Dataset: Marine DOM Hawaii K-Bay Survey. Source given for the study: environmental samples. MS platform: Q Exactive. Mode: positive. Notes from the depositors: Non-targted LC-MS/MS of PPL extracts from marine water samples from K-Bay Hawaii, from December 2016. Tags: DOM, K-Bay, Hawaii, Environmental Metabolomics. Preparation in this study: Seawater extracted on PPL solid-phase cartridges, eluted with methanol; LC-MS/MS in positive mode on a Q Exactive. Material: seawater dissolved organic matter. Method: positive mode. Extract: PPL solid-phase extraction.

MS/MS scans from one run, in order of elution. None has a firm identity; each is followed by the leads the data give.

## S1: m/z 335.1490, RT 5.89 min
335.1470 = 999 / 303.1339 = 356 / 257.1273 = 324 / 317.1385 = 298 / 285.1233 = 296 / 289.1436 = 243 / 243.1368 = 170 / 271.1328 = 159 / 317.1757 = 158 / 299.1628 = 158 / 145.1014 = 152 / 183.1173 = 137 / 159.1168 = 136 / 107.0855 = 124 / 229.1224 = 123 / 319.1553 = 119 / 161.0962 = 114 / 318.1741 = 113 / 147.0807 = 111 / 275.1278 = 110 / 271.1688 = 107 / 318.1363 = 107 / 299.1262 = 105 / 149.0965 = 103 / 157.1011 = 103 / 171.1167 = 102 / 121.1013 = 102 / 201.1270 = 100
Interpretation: Likely formula C18H22O6 ([M+H]+, ion C18H23O6+).
Fragment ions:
- 107.0855 C8H11+
- 121.1013 C9H13+
- 145.1014 C11H13+
- 147.0807 C10H11O+
- 149.0965 C10H13O+
- 157.1011 C12H13+
- 159.1168 C12H15+
- 161.0962 C11H13O+
- 171.1167 C13H15+
- 183.1173 C14H15+
- 201.1270 C14H17O+
- 229.1224 C15H17O2+
- 243.1368 C16H19O2+ (C2H4O4 lost)
- 271.1328 C17H19O3+ (CH2O2 + H2O lost)
- 275.1278 C16H19O4+ (C2H4O2 lost)
- 289.1436 C17H21O4+ (CH2O2 lost)
- 299.1262 C18H19O4+ (2 H2O lost)
- 317.1385 C18H21O5+ (H2O lost)
- 335.1470 precursor

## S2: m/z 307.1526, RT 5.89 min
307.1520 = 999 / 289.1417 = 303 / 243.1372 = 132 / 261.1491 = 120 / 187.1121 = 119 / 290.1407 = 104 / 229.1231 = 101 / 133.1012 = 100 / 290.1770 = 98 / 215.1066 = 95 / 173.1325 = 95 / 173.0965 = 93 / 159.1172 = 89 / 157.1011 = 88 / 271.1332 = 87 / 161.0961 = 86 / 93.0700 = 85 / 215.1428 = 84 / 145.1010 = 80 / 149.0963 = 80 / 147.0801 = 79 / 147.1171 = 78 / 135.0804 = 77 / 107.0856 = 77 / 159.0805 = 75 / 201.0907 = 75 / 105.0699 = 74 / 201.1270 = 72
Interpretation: [M+H]+ of C17H22O5; best candidate, uncertain: Tenulin, CC1CC2OC(=O)C3(C)C2C(OC3(C)O)C2(C)C(=O)C=CC12. This scan alone may not settle the call.
Fragment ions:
- 93.0700 C7H9+
- 105.0699 C8H9+
- 107.0856 C8H11+
- 133.1012 C10H13+
- 135.0804 C9H11O+
- 145.1010 C11H13+
- 147.0801 C10H11O+
- 147.1171 C11H15+
- 149.0963 C10H13O+
- 157.1011 C12H13+
- 159.0805 C11H11O+
- 159.1172 C12H15+
- 161.0961 C11H13O+
- 173.0965 C12H13O+
- 173.1325 C13H17+
- 187.1121 C13H15O+
- 201.0907 C13H13O2+
- 201.1270 C14H17O+
- 215.1066 C14H15O2+ (C3H8O3 lost)
- 215.1428 C15H19O+ (C2H4O4 lost)
- 229.1231 C15H17O2+ (C2H6O3 lost)
- 243.1372 C16H19O2+ (CH2O2 + H2O lost)
- 261.1491 C16H21O3+ (CH2O2 lost)
- 271.1332 C17H19O3+ (2 H2O lost)
- 289.1417 C17H21O4+ (H2O lost)
- 307.1520 precursor
Structure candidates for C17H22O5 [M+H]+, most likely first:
- Tenulin, CC1CC2OC(=O)C3(C)C2C(OC3(C)O)C2(C)C(=O)C=CC12, p=0.61
- CC1CCC2C(=C3CC3)C(=O)OC3OC4(C)CCC1C32OO4, p=0.04
- other, p=0.35

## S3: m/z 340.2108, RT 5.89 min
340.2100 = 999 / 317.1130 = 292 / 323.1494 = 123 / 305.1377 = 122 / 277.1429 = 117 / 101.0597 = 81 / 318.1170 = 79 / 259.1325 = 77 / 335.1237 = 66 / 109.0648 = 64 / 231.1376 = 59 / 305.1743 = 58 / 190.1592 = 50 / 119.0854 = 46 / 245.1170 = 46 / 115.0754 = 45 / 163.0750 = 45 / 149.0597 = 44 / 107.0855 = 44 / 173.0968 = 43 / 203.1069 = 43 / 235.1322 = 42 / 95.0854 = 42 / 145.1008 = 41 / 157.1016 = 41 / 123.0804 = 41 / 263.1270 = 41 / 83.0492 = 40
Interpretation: Neutral losses: H2O + NH3 to 305.1743. Low-mass fragments fit 157.1016 C12H13+, 145.1008 C11H13+, 119.0854 C9H11+, 107.0855 C8H11+, 95.0854 C7H11+. No formula scored well. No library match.

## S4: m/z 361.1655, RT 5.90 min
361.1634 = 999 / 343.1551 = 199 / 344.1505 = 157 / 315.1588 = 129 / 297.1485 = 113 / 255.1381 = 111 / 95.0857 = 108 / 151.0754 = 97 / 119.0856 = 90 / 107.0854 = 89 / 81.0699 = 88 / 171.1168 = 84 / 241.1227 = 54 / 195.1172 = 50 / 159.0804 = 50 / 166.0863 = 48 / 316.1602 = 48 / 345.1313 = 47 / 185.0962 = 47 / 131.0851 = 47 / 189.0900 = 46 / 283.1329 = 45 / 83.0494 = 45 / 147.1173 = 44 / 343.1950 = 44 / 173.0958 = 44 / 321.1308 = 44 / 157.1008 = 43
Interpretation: Likely formula C20H24O6 ([M+H]+, ion C20H25O6+).
Fragment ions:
- 81.0699 C6H9+
- 83.0494 C5H7O+
- 95.0857 C7H11+
- 107.0854 C8H11+
- 119.0856 C9H11+
- 131.0851 C10H11+
- 147.1173 C11H15+
- 151.0754 C9H11O2+
- 157.1008 C12H13+
- 159.0804 C11H11O+
- 171.1168 C13H15+
- 173.0958 C12H13O+
- 185.0962 C13H13O+
- 189.0900 C12H13O2+
- 195.1172 C15H15+
- 241.1227 C16H17O2+
- 255.1381 C17H19O2+
- 283.1329 C18H19O3+ (C2H6O3 lost)
- 297.1485 C19H21O3+ (CH2O2 + H2O lost)
- 315.1588 C19H23O4+ (CH2O2 lost)
- 343.1551 C20H23O5+ (H2O lost)
- 345.1313 C19H21O6+ (CH4 lost)
- 361.1634 precursor

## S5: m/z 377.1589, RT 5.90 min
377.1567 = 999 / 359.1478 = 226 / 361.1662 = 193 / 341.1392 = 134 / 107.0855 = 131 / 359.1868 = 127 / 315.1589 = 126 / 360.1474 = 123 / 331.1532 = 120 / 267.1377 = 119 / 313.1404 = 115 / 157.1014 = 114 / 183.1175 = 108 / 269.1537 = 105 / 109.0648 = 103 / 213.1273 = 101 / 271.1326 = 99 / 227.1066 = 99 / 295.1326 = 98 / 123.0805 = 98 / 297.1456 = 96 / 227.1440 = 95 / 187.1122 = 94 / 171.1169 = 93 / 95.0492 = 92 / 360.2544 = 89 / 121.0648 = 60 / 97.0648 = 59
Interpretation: Likely formula C20H24O7 ([M+H]+, ion C20H25O7+).
Fragment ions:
- 95.0492 C6H7O+
- 97.0648 C6H9O+
- 107.0855 C8H11+
- 109.0648 C7H9O+
- 121.0648 C8H9O+
- 123.0805 C8H11O+
- 157.1014 C12H13+
- 171.1169 C13H15+
- 183.1175 C14H15+
- 187.1122 C13H15O+
- 213.1273 C15H17O+
- 227.1066 C15H15O2+
- 227.1440 C16H19O+
- 267.1377 C18H19O2+
- 269.1537 C18H21O2+
- 271.1326 C17H19O3+
- 295.1326 C19H19O3+ (CH6O4 lost)
- 315.1589 C19H23O4+ (CH2O3 lost)
- 331.1532 C19H23O5+ (CH2O2 lost)
- 341.1392 C20H21O5+ (2 H2O lost)
- 359.1478 C20H23O6+ (H2O lost)
- 377.1567 precursor
Structure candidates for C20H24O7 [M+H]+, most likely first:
- Ailanthone, C=C1C(O)C2(O)OCC34C(CC5C(C)=CC(=O)C(O)C5(C)C23)OC(=O)CC14, p=0.16
- CC1CC23OC(=O)C4C5(O)OC(C)(CC5C)C(=O)C5=CC2C(O)C1(C)OC543, p=0.06
- other, p=0.78

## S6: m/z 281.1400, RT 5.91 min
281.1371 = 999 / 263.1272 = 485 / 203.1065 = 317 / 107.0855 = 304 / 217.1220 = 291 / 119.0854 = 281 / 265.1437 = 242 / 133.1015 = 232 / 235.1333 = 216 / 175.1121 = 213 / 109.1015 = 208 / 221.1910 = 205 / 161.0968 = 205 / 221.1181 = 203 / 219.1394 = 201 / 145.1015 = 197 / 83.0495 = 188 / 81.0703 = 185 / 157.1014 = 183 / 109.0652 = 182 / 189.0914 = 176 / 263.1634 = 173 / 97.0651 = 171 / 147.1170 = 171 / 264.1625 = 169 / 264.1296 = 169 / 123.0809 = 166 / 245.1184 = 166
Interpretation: Tentative composition C15H21O5+.
Fragment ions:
- 81.0703 C6H9+
- 83.0495 C5H7O+
- 97.0651 C6H9O+
- 107.0855 C8H11+
- 109.0652 C7H9O+
- 109.1015 C8H13+
- 119.0854 C9H11+
- 123.0809 C8H11O+
- 133.1015 C10H13+
- 145.1015 C11H13+
- 147.1170 C11H15+
- 157.1014 C12H13+
- 161.0968 C11H13O+
- 175.1121 C12H15O+
- 189.0914 C12H13O2+ (C3H8O3 lost)
- 203.1065 C13H15O2+ (C2H6O3 lost)
- 217.1220 C14H17O2+ (CH2O2 + H2O lost)
- 219.1394 C14H19O2+ (CH2O3 lost)
- 221.1181 C13H17O3+ (C2H4O2 lost)
- 235.1333 C14H19O3+ (CH2O2 lost)
- 245.1184 C15H17O3+ (2 H2O lost)
- 263.1272 C15H19O4+ (H2O lost)
- 281.1371 precursor
Structure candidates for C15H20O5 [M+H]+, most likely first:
- C=C1C(=O)OC2C1CCC(C)C1(CCC(=O)O1)C2(C)O, p=0.18
- other, p=0.82

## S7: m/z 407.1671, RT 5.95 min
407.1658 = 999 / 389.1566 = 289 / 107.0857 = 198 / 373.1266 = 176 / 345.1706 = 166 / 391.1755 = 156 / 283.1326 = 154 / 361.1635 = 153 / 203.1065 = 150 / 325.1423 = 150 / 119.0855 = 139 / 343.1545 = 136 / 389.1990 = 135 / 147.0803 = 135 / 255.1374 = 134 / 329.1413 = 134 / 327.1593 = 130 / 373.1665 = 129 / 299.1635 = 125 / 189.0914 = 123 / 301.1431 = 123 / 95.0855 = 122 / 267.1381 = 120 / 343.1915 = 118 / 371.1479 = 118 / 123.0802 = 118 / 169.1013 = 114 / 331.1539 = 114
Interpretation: Neutral losses: H2O to 389.1566, 2 H2O to 371.1479, CH2O2 to 361.1635. Low-mass fragments fit 169.1013 C13H13+, 119.0855 C9H11+, 107.0857 C8H11+, 95.0855 C7H11+. No formula scored well. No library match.

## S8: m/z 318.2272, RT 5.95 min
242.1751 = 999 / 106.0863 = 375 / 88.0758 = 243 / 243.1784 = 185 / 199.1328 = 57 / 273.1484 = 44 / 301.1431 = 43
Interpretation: Tentative composition C16H32NO5+. This spectrum alone may not be enough to confirm it.
Fragment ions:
- 88.0758 C4H10NO+
- 106.0863 C4H12NO2+
- 199.1328 C11H19O3+
- 242.1751 C13H24NO3+ (C3H8O2 lost)
